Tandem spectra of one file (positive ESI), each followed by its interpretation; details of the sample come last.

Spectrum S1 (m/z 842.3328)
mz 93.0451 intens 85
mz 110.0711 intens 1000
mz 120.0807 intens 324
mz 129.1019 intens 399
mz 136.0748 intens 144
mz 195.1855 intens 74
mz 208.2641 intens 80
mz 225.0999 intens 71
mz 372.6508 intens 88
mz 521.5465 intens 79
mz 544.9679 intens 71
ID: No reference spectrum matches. No formula scored well. The spectrum may be mixed. RT = 1026 s CE 50.

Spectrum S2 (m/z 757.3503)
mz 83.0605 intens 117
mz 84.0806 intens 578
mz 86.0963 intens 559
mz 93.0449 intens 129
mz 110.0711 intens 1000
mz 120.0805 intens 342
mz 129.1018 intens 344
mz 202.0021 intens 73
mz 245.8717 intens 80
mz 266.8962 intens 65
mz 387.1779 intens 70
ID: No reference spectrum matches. No formula scored well. The spectrum may be mixed. RT = 1026 s CE 50.

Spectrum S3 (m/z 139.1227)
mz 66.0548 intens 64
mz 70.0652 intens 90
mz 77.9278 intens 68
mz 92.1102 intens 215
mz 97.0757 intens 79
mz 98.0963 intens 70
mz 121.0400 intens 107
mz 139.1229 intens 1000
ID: Best ion formula, uncertain: C8H15N2+. RT = 1026 s CE 50.

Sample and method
Organism: Homo sapiens (uninfected)
Mass spectrometer: Thermo Orbitrap Exploris 240
Sample: time: 8 h; material: red blood cells; health: uninfected; dose: 41 µM; chromatography: HILIC; Atlantis Premier BEH Z-HILIC (100 x 2.1mm, 1.7um)
Dataset: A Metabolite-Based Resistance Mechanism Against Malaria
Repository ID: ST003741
